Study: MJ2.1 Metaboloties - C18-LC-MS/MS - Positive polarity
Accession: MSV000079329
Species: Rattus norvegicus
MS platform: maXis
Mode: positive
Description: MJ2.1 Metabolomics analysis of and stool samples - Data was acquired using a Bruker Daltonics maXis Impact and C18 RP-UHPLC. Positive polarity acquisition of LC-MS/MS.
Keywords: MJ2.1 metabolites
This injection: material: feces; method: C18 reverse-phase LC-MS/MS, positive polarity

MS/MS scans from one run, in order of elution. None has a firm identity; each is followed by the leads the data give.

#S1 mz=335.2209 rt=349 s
short, <5%: 332.027 / 317.212 [C20H29O3+] / 241.193 / 176.026 / 175.111 / 135.116 / 95.086 [C7H11+] / 94.955 / 81.070 [C6H9+] | medium, 5-20%: 107.086 [C8H11+] | tall, >20%: 335.218 [C20H31O4+ precursor] / 191.107 [C12H15O2+] / 151.076 [C9H11O2+]
Which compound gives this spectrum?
Tentatively 7'-Carboxy-gamma-chromanol, Cc1c(O)cc2c(c1C)OC(C)(CCCC(C)CCC(=O)O)CC2 (C20H30O4, [M+H]+). Estimated probability 0.52.
Structure candidates for C20H30O4 [M+H]+, most likely first: 0.52 7'-Carboxy-gamma-chromanol, Cc1c(O)cc2c(c1C)OC(C)(CCCC(C)CCC(=O)O)CC2; 0.03 CC(=O)C(C)CCCC(C)(O)CCC1=C(C)C(=O)C(C)=C(C)C1=O; 0.45 not listed

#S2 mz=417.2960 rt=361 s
medium, 5-20%: 400.330 / 381.315 / 161.132 [C12H17+] / 161.096 [C11H13O+] / 149.133 [C11H17+] / 147.117 [C11H15+] / 145.101 [C11H13+] / 135.117 [C10H15+] / 123.117 [C9H15+] / 121.101 [C9H13+] / 107.086 [C8H11+] / 93.070 [C7H9+] / 81.070 [C6H9+] / 69.070 [C5H9+] | tall, >20%: 399.326 / 175.112 [C12H15O+] / 109.101 [C8H13+] / 95.086 [C7H11+]
Which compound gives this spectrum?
Likely formula C21H40N2O6 ([M+H]+, ion C21H41N2O6+). This scan alone may not settle the call. Estimated probability 0.90.
Structure candidates for C21H40N2O6 [M+H]+, most likely first: 0.12 CCCCCCCCCCCCCC(O)CC(=O)NCC(=O)NC(CO)C(=O)O (in silico); 0.05 CC(C)CCCCCCCCCCC(O)CC(=O)NCC(=O)NC(CO)C(=O)O (in silico); 0.83 not listed

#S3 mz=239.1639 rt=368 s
short, <5%: 221.154 / 119.085 / 95.086 | medium, 5-20%: 193.159 [C13H21O+] / 123.080 [C8H11O+] / 89.060 | tall, >20%: 239.164 [C14H23O3+ precursor] / 179.143 [C12H19O+]
Best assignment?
[M+H]+ of C14H22O3; a weak lead is 3,4-Dimethyl-5-pentyl-2-furanpropanoic acid, CCCCCc1oc(CCC(=O)O)c(C)c1C or something close to it. Estimated probability 0.55.
Structure candidates for C14H22O3 [M+H]+, most likely first: 0.43 3,4-Dimethyl-5-pentyl-2-furanpropanoic acid, CCCCCc1oc(CCC(=O)O)c(C)c1C; 0.57 not listed

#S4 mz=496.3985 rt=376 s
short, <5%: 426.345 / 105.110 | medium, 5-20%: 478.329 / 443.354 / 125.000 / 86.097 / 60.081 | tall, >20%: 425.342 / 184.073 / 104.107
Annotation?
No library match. No formula scored well. By mass alone: 104.107 C5H14NO+, 86.097 C5H12N+, 60.081 C3H10N+. Often a marker: 104.107 (choline); isomers are possible.

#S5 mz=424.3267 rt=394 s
short, <5%: 109.101 [C8H13+] / 77.060 [C3H9O2+] | medium, 5-20%: 275.220 [C15H31O4+] / 267.144 [C11H23O7+] / 133.086 [C6H13O3+] / 103.075 [C5H11O2+] / 99.117 [C7H15+] / 89.060 [C4H9O2+] / 69.070 [C5H9+] | tall, >20%: 209.103 [C8H17O6+] / 191.091 [C8H15O5+] / 163.097 [C7H15O4+] / 103.039 [C4H7O3+] / 87.044 [C4H7O2+] / 85.101 [C6H13+] / 71.086 [C5H11+] / 59.050 [C3H7O+] / 57.070 [C4H9+]
Which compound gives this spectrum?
Likely formula C21H42O7 ([M+NH4]+, ion C21H46NO7+). Estimated probability 0.87.
Structure candidates for C21H42O7 [M+NH4]+, most likely first: 0.24 CCCCCCCCCCCOCCOCCOCCOCCOCC(=O)O; 0.76 not listed

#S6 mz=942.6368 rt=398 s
short, <5%: 141.909 / 139.134 | medium, 5-20%: 856.956 / 737.165 / 532.191 / 523.745 / 480.359 / 361.365 / 291.233 [C19H31O2+] / 177.112 [C8H17O4+] / 131.070 [C6H11O3+] / 57.070 [C4H9+] | tall, >20%: 247.205 [C17H27O+] / 133.086 [C6H13O3+] / 89.060 [C4H9O2+] / 87.044 [C4H7O2+] / 85.101 [C6H13+] / 71.086 [C5H11+]
Which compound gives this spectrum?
[M+NH4]+ of C47H88O17; a weak lead is CCCCCCCCCc1ccc(OCCOCCOCCOCCOCCOCCOCCOCCOCCOCCOCCOCCOCCOCCOCCOCCO)cc1 or something close to it. Estimated probability 0.52.
Structure candidates for C47H88O17 [M+NH4]+, most likely first: 0.37 CCCCCCCCCc1ccc(OCCOCCOCCOCCOCCOCCOCCOCCOCCOCCOCCOCCOCCOCCOCCOCCO)cc1; 0.07 CCCCCCC(C)(C)c1ccc(OCCOCCOCCOCCOCCOCCOCCOCCOCCOCCOCCOCCOCCOCCOCCOCCO)cc1; 0.06 CCCCCC(C)(CC)c1ccc(OCCOCCOCCOCCOCCOCCOCCOCCOCCOCCOCCOCCOCCOCCOCCOCCO)cc1; 0.06 CCCC(C)(CC(C)C)c1ccc(OCCOCCOCCOCCOCCOCCOCCOCCOCCOCCOCCOCCOCCOCCOCCOCCO)cc1; 0.44 not listed

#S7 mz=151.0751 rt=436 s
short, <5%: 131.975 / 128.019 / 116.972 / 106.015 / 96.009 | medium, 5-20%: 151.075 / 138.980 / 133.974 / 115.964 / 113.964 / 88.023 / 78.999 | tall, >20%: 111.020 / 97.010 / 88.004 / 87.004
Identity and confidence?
Ion formula probably C9H11O2+. This spectrum alone may not be enough to confirm it. Much of the strong signal is not assigned to this ion.

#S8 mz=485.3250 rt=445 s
short, <5%: 456.543 / 439.842 / 160.129 / 120.950 | medium, 5-20%: 321.276 [C19H38NaO2+] | tall, >20%: 485.322 [C28H46NaO5+ precursor] / 187.036 [C9H8NaO3+]
Identity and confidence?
Ion formula probably C28H46NaO5+. Estimated probability 0.64.

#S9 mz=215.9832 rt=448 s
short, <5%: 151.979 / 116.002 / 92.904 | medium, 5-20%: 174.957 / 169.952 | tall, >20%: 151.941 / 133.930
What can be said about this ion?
Reads as inorganic or metal-containing ion. Estimated probability 0.80.

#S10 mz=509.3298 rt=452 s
medium, 5-20%: 485.315 / 465.836 / 438.715 / 315.708 / 311.982 / 143.089 [C8H15S+] / 142.077 / 118.907 / 95.086 [C7H11+] / 94.887 / 77.976 / 57.070 [C4H9+] | tall, >20%: 285.079 [C13H17O5S+] / 245.048 [C10H13O5S+] / 205.122 [C13H17O2+] / 165.091 [C10H13O2+] / 141.073 [C8H13S+] / 99.026 [C5H7S+]
Identity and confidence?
Ion formula probably C29H49O5S+. Estimated probability 0.54.

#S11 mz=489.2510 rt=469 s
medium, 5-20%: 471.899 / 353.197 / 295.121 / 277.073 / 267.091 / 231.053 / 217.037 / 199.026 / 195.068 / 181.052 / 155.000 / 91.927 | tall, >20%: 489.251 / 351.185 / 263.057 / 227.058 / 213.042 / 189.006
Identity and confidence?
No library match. Ranked ion formulas (unconfirmed): C24H41O8S+ (score 0.27, explains 85%).

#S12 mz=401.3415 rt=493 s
medium, 5-20%: 384.335 / 365.321 [C27H41+] / 289.250 / 201.986 / 157.100 [C12H13+] / 135.970 / 133.101 [C10H13+] / 117.960 / 109.101 [C8H13+] / 108.065 / 95.085 [C7H11+] / 93.070 [C7H9+] / 92.937 / 91.927 / 81.070 [C6H9+] / 69.070 [C5H9+] | tall, >20%: 383.332 [C27H43O+]
What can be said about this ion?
Likely formula C27H44O2 ([M+H]+, ion C27H45O2+). Estimated probability 0.82.
Structure candidates for C27H44O2 [M+H]+, most likely first: 0.32 alfacalcidol, C=C1C(=CC=C2CCCC3(C)C2CCC3C(C)CCCC(C)C)CC(O)CC1O; 0.08 cholesta-5,7-dien-3beta,25-diol, CC(CCCC(C)(C)O)C1CCC2C3=CC=C4CC(O)CCC4(C)C3CCC21C; 0.07 cholesta-5,7-dien-3beta,24S-diol, CC(C)C(O)CCC(C)C1CCC2C3=CC=C4CC(O)CCC4(C)C3CCC21C; 0.04 Calcidiol, C=C1CCC(O)CC1=CC=C1CCCC2(C)C1CCC2C(C)CCCC(C)(C)O; 0.49 not listed
